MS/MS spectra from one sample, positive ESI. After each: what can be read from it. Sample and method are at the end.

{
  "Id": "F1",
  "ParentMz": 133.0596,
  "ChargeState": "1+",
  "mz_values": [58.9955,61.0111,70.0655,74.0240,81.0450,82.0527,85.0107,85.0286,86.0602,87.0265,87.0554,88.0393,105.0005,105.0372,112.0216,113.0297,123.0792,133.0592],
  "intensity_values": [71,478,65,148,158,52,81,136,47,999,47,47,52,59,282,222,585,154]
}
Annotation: Fragments with one fitting formula: 85.0286 C4H5O2+, 81.0450 C4H5N2+, 74.0240 C2H4NO2+, 70.0655 C4H8N+. Elutes at 0.3 min.

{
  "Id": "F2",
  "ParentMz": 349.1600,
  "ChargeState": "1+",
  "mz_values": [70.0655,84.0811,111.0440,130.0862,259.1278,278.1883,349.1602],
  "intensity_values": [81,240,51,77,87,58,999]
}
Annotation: Fragments with one fitting formula: 130.0862 C6H12NO2+, 111.0440 C6H7O2+, 84.0811 C5H10N+, 70.0655 C4H8N+. Possible markers: 84.0811 (lysine or pipecolate immonium), 70.0655 (proline immonium). Elutes at 0.3 min.

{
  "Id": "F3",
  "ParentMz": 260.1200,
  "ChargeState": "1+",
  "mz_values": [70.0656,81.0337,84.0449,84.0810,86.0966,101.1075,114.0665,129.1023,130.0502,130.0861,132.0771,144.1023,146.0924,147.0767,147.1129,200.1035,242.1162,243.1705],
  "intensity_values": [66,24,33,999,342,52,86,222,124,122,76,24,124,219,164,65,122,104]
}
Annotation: Fragments with one fitting formula: 147.1129 C6H15N2O2+, 147.0767 C5H11N2O3+, 146.0924 C5H12N3O2+, 130.0861 C6H12NO2+, 129.1023 C6H13N2O+, 101.1075 C5H13N2+, 70.0656 C4H8N+. Elutes at 0.4 min.

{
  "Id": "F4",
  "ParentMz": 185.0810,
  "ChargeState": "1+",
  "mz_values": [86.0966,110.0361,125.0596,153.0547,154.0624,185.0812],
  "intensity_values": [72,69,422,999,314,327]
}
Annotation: Likely formula C9H12O4 ([M+H]+, ion C9H13O4+). Elutes at 2.0 min.
Annotated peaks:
125.0596 C7H9O2+ (loss of C2H4O2)
153.0547 C8H9O3+ (loss of CH4O)
154.0624 C8H10O3+•
185.0812 C9H13O4+ (precursor)
Possible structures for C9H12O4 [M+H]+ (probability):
3,4,5-Trimethoxyphenol, COc1cc(O)cc(OC)c1OC, p=38%
2,4,5-trimethoxyphenol, COc1cc(OC)c(OC)cc1O, p=5%
2,4,6-Trimethoxyphenol, COc1cc(OC)c(O)c(OC)c1, p=5%
none of these, p=52%

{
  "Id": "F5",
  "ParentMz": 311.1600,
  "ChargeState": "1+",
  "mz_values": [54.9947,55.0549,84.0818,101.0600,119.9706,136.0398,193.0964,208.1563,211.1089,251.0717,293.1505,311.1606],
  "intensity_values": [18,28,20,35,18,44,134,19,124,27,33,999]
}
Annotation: Neutral losses: H2O to 293.1505. Fragments with one fitting formula: 101.0600 C5H9O2+, 55.0549 C4H7+. Elutes at 2.3 min.

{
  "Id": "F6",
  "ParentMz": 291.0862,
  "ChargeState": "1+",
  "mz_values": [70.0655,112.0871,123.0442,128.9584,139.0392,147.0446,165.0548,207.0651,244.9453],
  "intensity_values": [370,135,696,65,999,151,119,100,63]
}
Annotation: Fragments with one fitting formula: 139.0392 C7H7O3+, 123.0442 C7H7O2+, 112.0871 C5H10N3+, 70.0655 C4H8N+. Possible markers: 70.0655 (proline immonium). Elutes at 2.4 min.

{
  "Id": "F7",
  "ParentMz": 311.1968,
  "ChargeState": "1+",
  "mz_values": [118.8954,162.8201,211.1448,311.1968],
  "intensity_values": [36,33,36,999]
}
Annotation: Best ion formula, uncertain: C16H27N2O4+. Elutes at 2.4 min.

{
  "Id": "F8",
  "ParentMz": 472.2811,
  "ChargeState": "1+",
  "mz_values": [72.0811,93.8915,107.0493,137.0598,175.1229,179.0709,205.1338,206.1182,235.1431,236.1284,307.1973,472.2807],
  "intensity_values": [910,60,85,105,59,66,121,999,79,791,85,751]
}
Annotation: Best ion formula, uncertain: C26H38N3O5+. Elutes at 2.9 min.
Annotated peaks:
72.0811 C4H10N+
107.0493 C7H7O+
137.0598 C8H9O2+
175.1229 C11H15N2+
179.0709 C10H11O3+
205.1338 C12H17N2O+
206.1182 C12H16NO2+
236.1284 C13H18NO3+
472.2807 C26H38N3O5+ (precursor)
Possible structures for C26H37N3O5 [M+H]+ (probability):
COc1cc(CCC(=O)NCCCCNCCCNC(=O)CCc2ccc(O)cc2)ccc1O (in silico), p=11%
none of these, p=89%

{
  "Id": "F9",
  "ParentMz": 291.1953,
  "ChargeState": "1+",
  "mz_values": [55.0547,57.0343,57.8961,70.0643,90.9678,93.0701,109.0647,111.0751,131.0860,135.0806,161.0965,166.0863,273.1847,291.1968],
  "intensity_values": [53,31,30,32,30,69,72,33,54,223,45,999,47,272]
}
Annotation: Best ion formula, uncertain: C18H27O3+. Some main peaks are unassigned, so the spectrum may be mixed. Elutes at 3.0 min.

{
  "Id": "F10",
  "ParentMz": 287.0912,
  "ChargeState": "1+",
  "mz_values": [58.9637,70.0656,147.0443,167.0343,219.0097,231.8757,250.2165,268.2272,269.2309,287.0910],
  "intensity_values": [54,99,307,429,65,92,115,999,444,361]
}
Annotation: Best ion formula, uncertain: C16H15O5+. Elutes at 3.4 min.

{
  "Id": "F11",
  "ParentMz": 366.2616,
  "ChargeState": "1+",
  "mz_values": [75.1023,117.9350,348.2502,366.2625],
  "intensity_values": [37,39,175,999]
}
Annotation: Best ion formula, uncertain: C19H37NNaO4+. Elutes at 3.9 min.
Annotated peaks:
348.2502 C19H35NNaO3+ (loss of H2O)
366.2625 C19H37NNaO4+ (precursor)

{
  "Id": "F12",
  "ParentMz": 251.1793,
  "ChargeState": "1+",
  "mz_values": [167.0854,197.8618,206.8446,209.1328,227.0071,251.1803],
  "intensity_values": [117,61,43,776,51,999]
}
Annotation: Best ion formula, uncertain: C19H23+. Possibly formed in the source. Elutes at 4.1 min.
Annotated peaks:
167.0854 C13H11+ (loss of C6H12)
209.1328 C16H17+ (loss of C3H6)
251.1803 C19H23+ (precursor)

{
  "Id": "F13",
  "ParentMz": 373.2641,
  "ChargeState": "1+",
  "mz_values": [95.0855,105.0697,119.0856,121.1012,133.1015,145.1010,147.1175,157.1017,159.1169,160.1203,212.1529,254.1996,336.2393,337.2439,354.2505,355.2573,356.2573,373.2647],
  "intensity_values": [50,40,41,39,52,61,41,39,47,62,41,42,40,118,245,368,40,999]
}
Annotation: Neutral losses: 2 H2O to 337.2439. Fragments with one fitting formula: 159.1169 C12H15+, 157.1017 C12H13+, 147.1175 C11H15+, 145.1010 C11H13+, 133.1015 C10H13+, 121.1012 C9H13+, 119.0856 C9H11+, 105.0697 C8H9+, 95.0855 C7H11+. Elutes at 4.2 min.

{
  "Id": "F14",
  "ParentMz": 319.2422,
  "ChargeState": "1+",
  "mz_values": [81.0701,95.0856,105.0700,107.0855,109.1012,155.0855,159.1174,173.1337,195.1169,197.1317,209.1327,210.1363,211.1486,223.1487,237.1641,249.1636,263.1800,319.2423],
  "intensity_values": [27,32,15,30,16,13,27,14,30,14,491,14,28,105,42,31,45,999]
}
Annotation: Best ion formula, uncertain: C24H31+. Elutes at 4.3 min.
Annotated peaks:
81.0701 C6H9+
95.0856 C7H11+
107.0855 C8H11+
159.1174 C12H15+ (loss of C12H16)
195.1169 C15H15+ (loss of C9H16)
209.1327 C16H17+ (loss of C8H14)
211.1486 C16H19+ (loss of C8H12)
223.1487 C17H19+ (loss of C7H12)
237.1641 C18H21+ (loss of C6H10)
249.1636 C19H21+ (loss of C5H10)
263.1800 C20H23+ (loss of C4H8)
319.2423 C24H31+ (precursor)

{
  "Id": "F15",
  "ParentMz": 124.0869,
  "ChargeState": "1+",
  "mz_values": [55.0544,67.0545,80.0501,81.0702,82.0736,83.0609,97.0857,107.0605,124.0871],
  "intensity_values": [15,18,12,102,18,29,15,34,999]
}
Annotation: Ion formula C6H10N3+; adduct and structure open. Elutes at 4.4 min.

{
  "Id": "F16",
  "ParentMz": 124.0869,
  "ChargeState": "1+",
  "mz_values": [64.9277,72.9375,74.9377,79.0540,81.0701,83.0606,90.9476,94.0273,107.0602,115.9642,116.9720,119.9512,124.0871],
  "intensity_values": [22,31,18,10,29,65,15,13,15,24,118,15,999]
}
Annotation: Ion formula C6H10N3+; adduct and structure open. Elutes at 5.0 min.

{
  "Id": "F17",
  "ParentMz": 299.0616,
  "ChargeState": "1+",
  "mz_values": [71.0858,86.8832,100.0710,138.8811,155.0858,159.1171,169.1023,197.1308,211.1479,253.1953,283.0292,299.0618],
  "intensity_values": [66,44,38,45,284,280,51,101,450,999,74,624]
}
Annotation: Fragments with one fitting formula: 71.0858 C5H11+. Elutes at 5.9 min.

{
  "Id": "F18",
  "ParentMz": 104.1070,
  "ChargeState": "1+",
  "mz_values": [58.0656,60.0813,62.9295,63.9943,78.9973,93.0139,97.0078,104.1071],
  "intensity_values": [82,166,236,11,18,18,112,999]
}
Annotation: Ion formula C5H14NO+; adduct and structure open. Elutes at 5.9 min.

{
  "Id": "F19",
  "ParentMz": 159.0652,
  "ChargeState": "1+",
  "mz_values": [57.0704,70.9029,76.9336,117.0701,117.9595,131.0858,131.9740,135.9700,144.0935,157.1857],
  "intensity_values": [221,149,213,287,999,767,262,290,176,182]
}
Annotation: Likely inorganic or metal-containing ion. This scan alone may not settle the call. Elutes at 6.2 min.

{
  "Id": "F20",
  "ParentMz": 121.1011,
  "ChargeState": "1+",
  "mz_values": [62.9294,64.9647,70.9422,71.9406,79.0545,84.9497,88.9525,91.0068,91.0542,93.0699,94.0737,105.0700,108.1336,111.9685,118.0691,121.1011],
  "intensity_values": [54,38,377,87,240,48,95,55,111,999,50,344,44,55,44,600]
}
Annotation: Ion formula C9H13+; adduct and structure open. This scan alone may not settle the call. Elutes at 6.4 min.
Annotated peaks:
79.0545 C6H7+ (loss of C3H6)
91.0542 C7H7+ (loss of C2H6)
93.0699 C7H9+ (loss of C2H4)
105.0700 C8H9+ (loss of CH4)
121.1011 C9H13+ (precursor)

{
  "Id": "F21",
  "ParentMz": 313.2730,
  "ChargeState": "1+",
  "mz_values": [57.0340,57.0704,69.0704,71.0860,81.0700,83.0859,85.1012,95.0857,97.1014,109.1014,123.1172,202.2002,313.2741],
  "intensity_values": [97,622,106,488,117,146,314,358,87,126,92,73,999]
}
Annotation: Likely the lipid MG 16:0 (C19H38O4, [M+H-H2O]+). Elutes at 6.7 min.
Annotated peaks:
57.0340 C3H5O+
57.0704 C4H9+
69.0704 C5H9+
71.0860 C5H11+
81.0700 C6H9+
83.0859 C6H11+
85.1012 C6H13+
95.0857 C7H11+
97.1014 C7H13+
109.1014 C8H13+
123.1172 C9H15+ (loss of C10H22O3)
313.2741 C19H37O3+ (precursor)

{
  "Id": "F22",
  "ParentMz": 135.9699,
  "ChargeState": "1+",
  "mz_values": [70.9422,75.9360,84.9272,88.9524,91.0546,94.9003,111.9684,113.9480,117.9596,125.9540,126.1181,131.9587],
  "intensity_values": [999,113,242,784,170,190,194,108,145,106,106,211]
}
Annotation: Likely inorganic or metal-containing ion. Elutes at 12.0 min.

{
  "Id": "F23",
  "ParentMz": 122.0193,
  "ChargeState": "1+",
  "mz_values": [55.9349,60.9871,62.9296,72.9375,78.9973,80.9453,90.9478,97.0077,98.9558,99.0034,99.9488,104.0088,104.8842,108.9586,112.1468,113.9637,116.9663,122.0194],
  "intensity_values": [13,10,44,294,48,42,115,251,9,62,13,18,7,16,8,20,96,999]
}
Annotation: Likely inorganic or metal-containing ion. This scan alone may not settle the call. Elutes at 12.5 min.

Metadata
Organism or sample type: Mus musculus
Instrument: Q Exactive
Preparation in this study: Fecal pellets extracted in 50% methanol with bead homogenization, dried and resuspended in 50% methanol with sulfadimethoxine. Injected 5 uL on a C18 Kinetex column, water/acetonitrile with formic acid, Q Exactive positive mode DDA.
Sample metadata: material: feces; setting: chronic disruption of rhythms; latitude and longitude as deposited: 40.10 N, 107.25 W; method: C18 reverse phase, positive mode, Q Exactive; social defeat: SHC; treatment: heat-killed Mycobacterium vaccae immunization (vs vehicle); strain: C57BL/6N; time: day 62
Data set: ONR Primary - Stool
Keywords: GNPS, stool, sleep, metabolomics
Accession: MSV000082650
